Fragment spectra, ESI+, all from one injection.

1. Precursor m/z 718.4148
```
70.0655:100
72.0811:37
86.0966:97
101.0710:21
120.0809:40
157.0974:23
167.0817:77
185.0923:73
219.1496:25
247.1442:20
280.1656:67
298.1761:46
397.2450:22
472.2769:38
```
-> C35H56N7O9+; most likely C35H55N7O9 as [M+H]+. No structure assigned. Estimated probability 0.73. Observed at 3.4 min.

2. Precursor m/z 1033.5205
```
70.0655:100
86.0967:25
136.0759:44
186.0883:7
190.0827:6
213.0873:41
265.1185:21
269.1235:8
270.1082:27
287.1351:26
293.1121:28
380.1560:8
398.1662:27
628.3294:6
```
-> C47H73N10O16+; most likely C47H72N10O16 as [M+H]+. No structure assigned. Estimated probability 0.87. Observed at 3.5 min.

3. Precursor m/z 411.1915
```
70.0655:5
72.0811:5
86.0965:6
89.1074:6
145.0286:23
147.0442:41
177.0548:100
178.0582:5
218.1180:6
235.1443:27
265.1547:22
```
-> [M+H]+ of C23H26N2O5, probably COc1cc(C=CC(=O)NCCCCNC(=O)C=Cc2ccc(O)cc2)ccc1O. Likely class: Cinnamic acids and derivatives. Estimated probability 0.71. Observed at 3.6 min.
Chance of each structure for C23H26N2O5 [M+H]+: COc1cc(C=CC(=O)NCCCCNC(=O)C=Cc2ccc(O)cc2)ccc1O (0.71); Coumaroyl feruloylputrescine, COc1cc(C=CC(=O)N(CCCCN)C(=O)C=Cc2ccc(O)cc2)ccc1O (0.04); other (0.25)

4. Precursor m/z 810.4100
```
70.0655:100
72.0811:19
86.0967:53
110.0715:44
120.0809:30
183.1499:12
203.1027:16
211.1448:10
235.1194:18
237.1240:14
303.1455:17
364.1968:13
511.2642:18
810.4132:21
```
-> C37H57N9NaO10+; most likely C37H57N9O10 as [M+Na]+. No structure assigned. This ion alone may not settle the call. Estimated probability 0.73. Observed at 3.4 min.

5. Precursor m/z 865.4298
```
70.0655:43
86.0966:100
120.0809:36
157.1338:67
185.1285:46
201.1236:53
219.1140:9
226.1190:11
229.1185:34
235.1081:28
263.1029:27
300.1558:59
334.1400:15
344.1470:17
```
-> Best ion formula, uncertain: C39H61N8O14+. Estimated probability 0.65. Observed at 3.4 min.

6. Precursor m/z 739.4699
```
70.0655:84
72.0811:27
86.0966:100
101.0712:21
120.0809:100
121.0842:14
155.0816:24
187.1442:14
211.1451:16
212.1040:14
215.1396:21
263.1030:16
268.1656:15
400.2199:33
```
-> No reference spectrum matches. No formula scored well. By mass alone: 155.0816 C7H11N2O2+, 120.0809 C8H10N+, 101.0712 C4H9N2O+, 86.0966 C5H12N+, 72.0811 C4H10N+, 70.0655 C4H8N+. Often a marker: 120.0809 (phenylalanine immonium), 86.0966 (leucine or isoleucine immonium), 70.0655 (proline immonium); isomers are possible. Observed at 3.6 min.

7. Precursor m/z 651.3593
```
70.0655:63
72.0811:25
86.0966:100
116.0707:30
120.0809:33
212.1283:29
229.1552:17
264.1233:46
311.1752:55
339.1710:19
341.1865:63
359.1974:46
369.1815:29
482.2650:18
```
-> Best ion formula, uncertain: C32H51N4O10+. Estimated probability 0.64. Observed at 3.4 min.

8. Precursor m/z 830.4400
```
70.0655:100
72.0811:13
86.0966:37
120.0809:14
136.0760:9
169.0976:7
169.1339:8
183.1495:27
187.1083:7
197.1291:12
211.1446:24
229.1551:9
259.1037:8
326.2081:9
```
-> Best ion formula, uncertain: C39H60N9O11+. A better scan would help confirm this. Estimated probability 0.77. Observed at 3.5 min.

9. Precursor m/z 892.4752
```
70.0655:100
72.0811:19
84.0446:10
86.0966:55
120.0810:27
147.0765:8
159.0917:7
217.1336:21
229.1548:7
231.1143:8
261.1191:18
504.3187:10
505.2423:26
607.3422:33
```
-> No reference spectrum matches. No formula scored well. By mass alone: 159.0917 C10H11N2+, 147.0765 C5H11N2O3+, 120.0810 C8H10N+, 86.0966 C5H12N+, 84.0446 C4H6NO+, 72.0811 C4H10N+, 70.0655 C4H8N+. Often a marker: 120.0810 (phenylalanine immonium), 86.0966 (leucine or isoleucine immonium), 70.0655 (proline immonium); isomers are possible. Observed at 3.4 min.

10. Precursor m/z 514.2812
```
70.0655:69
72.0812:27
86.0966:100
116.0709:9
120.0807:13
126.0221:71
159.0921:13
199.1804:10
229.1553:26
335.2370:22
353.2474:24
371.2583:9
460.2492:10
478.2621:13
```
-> C26H44NO7S+; most likely C26H43NO7S as [M+H]+. No structure assigned. A better scan would help confirm this. Estimated probability 0.75. Observed at 3.5 min.
Chance of each structure for C26H43NO7S [M+H]+: 7-oxo-taurodeoxycholate, CC(CCC(=O)NCCS(=O)(=O)O)C1CCC2C3C(=O)CC4CC(O)CCC4(C)C3CC(O)C12C (0.13); CC(CCC(=O)NCCS(=O)(=O)O)C1CCC2C3C(=O)C(O)C4CC(O)CCC4(C)C3CCC12C (in silico) (0.03); other (0.84)

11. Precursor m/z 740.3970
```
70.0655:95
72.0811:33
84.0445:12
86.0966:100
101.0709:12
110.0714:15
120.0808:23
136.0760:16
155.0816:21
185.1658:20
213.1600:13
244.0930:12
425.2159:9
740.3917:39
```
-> Best ion formula, uncertain: C35H55N7NaO9+. This ion alone may not settle the call. Estimated probability 0.50. Observed at 3.5 min.

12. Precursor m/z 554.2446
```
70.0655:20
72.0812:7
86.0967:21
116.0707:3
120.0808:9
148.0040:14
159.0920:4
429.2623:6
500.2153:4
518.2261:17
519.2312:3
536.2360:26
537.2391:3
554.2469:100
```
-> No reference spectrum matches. No formula scored well. Neutral losses: H2O to 536.2360. By mass alone: 159.0920 C10H11N2+, 120.0808 C8H10N+, 116.0707 C5H10NO2+, 86.0967 C5H12N+, 72.0812 C4H10N+, 70.0655 C4H8N+. Often a marker: 159.0920 (tryptophan immonium), 120.0808 (phenylalanine immonium), 70.0655 (proline immonium); isomers are possible. Observed at 3.5 min.

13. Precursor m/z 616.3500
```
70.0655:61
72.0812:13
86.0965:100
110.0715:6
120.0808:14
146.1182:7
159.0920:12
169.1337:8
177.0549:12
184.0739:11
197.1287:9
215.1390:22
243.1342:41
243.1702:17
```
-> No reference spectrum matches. No formula scored well. By mass alone: 169.1337 C9H17N2O+, 159.0920 C10H11N2+, 146.1182 C7H16NO2+, 120.0808 C8H10N+, 110.0715 C5H8N3+, 86.0965 C5H12N+, 72.0812 C4H10N+, 70.0655 C4H8N+. Often a marker: 70.0655 (proline immonium); isomers are possible. Observed at 3.6 min.

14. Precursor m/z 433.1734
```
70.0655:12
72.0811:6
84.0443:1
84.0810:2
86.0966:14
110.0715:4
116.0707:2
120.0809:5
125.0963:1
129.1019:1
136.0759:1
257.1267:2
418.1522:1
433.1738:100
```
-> Best ion formula, uncertain: C23H26N2NaO5+. Estimated probability 0.70. Observed at 3.5 min.

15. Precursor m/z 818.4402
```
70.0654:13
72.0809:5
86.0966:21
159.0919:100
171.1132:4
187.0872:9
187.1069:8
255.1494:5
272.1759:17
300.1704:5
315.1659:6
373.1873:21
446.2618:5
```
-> Best ion formula, uncertain: C38H60N9O11+. Estimated probability 0.53. Observed at 3.6 min.

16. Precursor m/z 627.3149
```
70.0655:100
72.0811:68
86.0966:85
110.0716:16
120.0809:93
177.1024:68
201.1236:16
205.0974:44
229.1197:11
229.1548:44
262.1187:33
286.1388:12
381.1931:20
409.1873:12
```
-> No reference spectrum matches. No formula scored well. By mass alone: 120.0809 C8H10N+, 110.0716 C5H8N3+, 86.0966 C5H12N+, 72.0811 C4H10N+, 70.0655 C4H8N+. Often a marker: 120.0809 (phenylalanine immonium), 110.0716 (histidine immonium), 86.0966 (leucine or isoleucine immonium); isomers are possible. Observed at 3.4 min.

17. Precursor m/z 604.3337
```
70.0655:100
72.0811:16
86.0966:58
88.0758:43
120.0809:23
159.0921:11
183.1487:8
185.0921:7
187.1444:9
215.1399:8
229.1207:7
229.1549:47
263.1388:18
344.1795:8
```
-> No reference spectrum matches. Tentative formulas, best first: C30H46N5O8+, score 0.08. By mass alone: 159.0921 C10H11N2+, 120.0809 C8H10N+, 88.0758 C4H10NO+, 86.0966 C5H12N+, 72.0811 C4H10N+, 70.0655 C4H8N+. Often a marker: 120.0809 (phenylalanine immonium), 86.0966 (leucine or isoleucine immonium), 70.0655 (proline immonium); isomers are possible. Observed at 3.5 min.

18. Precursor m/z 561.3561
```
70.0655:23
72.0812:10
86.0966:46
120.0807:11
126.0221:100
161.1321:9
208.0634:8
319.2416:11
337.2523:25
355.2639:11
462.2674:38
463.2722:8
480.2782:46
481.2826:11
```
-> Best ion formula, uncertain: C28H53N2O7S+. Estimated probability 0.68. Observed at 3.6 min.
Chance of each structure for C28H49NO7S [M+NH4]+: CCC1C(O)C2C3CCC(C(C)CCC(=O)NCCS(=O)(=O)O)C3(C)CC(O)C2C2(C)CCC(O)CC12 (0.10); COC1(OC)CCC2(C)C(CC(O)C3C2CCC2(C)C(C(C)CCC(=O)NCCS(=O)(=O)O)CCC32)C1 (in silico) (0.06); other (0.84)

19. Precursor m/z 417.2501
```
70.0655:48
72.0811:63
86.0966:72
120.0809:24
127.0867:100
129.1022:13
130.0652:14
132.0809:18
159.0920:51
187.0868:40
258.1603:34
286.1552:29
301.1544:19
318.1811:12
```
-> [M+H]+ of C22H32N4O4; a weak lead is CC(C)CC(NC(=O)C(N)C(C)C)C(=O)NC(Cc1c[nH]c2ccccc12)C(=O)O or something close to it. Likely class: Polypeptides. Estimated probability 0.52. Observed at 3.4 min.
Chance of each structure for C22H32N4O4 [M+H]+: CC(C)CC(NC(=O)C(N)C(C)C)C(=O)NC(Cc1c[nH]c2ccccc12)C(=O)O (0.14); CCC(C)C(NC(=O)C(N)C(C)C)C(=O)NC(Cc1c[nH]c2ccccc12)C(=O)O (0.05); other (0.81)

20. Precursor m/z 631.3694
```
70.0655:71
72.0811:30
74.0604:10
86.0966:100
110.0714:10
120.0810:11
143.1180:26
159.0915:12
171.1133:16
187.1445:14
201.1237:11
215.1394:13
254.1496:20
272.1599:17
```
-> Best ion formula, uncertain: C28H51N6O10+. Estimated probability 0.69. Observed at 3.5 min.

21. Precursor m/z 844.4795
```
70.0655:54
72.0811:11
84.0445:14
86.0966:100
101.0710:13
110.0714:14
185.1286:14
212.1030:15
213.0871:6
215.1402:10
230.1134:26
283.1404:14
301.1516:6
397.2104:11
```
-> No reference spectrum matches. No formula scored well. By mass alone: 110.0714 C5H8N3+, 101.0710 C4H9N2O+, 86.0966 C5H12N+, 84.0445 C4H6NO+, 72.0811 C4H10N+, 70.0655 C4H8N+. Often a marker: 86.0966 (leucine or isoleucine immonium), 70.0655 (proline immonium); isomers are possible. Observed at 3.5 min.

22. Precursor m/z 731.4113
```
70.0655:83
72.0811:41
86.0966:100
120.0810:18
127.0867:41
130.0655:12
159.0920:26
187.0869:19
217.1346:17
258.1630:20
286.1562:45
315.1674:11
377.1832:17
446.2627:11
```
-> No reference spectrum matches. Tentative formulas, best first: C39H59N2O11+, score 0.12. By mass alone: 159.0920 C10H11N2+, 130.0655 C9H8N+, 127.0867 C6H11N2O+, 120.0810 C8H10N+, 86.0966 C5H12N+, 72.0811 C4H10N+, 70.0655 C4H8N+. Often a marker: 159.0920 (tryptophan immonium), 120.0810 (phenylalanine immonium), 86.0966 (leucine or isoleucine immonium); isomers are possible. Observed at 3.5 min.

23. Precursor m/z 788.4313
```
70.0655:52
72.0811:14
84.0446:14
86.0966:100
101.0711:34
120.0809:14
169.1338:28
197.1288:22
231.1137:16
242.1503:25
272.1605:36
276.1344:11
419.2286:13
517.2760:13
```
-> C37H58N9O10+; most likely C37H57N9O10 as [M+H]+. No structure assigned. Estimated probability 0.80. Observed at 3.4 min.

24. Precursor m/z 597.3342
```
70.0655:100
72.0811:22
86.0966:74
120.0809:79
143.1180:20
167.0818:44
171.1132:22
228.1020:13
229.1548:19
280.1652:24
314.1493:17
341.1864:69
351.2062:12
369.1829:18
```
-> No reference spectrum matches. No formula scored well. By mass alone: 171.1132 C8H15N2O2+, 167.0818 C8H11N2O2+, 143.1180 C7H15N2O+, 120.0809 C8H10N+, 86.0966 C5H12N+, 72.0811 C4H10N+, 70.0655 C4H8N+. Often a marker: 120.0809 (phenylalanine immonium), 86.0966 (leucine or isoleucine immonium), 70.0655 (proline immonium); isomers are possible. Observed at 3.5 min.

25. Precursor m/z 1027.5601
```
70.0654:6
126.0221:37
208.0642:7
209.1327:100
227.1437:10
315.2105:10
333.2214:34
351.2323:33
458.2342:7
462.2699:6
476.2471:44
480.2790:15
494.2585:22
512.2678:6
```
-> Best ion formula, uncertain: C52H87N2O14S2+. Estimated probability 0.55. Observed at 3.6 min.

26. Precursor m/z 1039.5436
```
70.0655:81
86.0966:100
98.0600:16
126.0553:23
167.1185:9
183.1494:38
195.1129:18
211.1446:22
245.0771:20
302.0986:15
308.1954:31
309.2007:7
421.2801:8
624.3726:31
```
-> Best ion formula, uncertain: C50H75N10O14+. A better scan would help confirm this. Estimated probability 0.72. Observed at 3.5 min.

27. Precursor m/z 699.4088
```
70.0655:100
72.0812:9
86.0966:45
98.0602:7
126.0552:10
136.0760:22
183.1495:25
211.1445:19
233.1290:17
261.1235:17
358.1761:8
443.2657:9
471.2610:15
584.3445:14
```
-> C36H55N6O8+; most likely C36H54N6O8 as [M+H]+. No structure assigned. Likely class: Polypeptides. Estimated probability 0.85. Observed at 3.4 min.

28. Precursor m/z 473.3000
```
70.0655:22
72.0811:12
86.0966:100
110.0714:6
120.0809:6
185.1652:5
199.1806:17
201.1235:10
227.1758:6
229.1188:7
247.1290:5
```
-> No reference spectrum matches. No formula scored well. By mass alone: 120.0809 C8H10N+, 110.0714 C5H8N3+, 86.0966 C5H12N+, 72.0811 C4H10N+, 70.0655 C4H8N+. Often a marker: 86.0966 (leucine or isoleucine immonium), 70.0655 (proline immonium); isomers are possible. Observed at 3.4 min.

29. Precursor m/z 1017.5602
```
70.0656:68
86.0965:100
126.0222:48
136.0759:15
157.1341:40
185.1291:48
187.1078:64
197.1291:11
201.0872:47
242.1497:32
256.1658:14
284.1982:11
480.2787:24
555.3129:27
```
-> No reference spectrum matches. No formula scored well. By mass alone: 157.1341 C8H17N2O+, 136.0759 C8H10NO+, 86.0965 C5H12N+, 70.0656 C4H8N+. Often a marker: 86.0965 (leucine or isoleucine immonium), 70.0656 (proline immonium); isomers are possible. Observed at 3.5 min.

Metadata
Organism: Mus musculus
Mass spectrometer: Q Exactive
Study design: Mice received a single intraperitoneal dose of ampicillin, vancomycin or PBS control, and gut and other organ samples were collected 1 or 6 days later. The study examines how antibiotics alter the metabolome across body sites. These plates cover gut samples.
Extract: methanol-water (1:1)
Method: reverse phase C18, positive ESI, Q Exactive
Material: jejunum
Dataset: ABX 3D Mouse Plates 1-16
MassIVE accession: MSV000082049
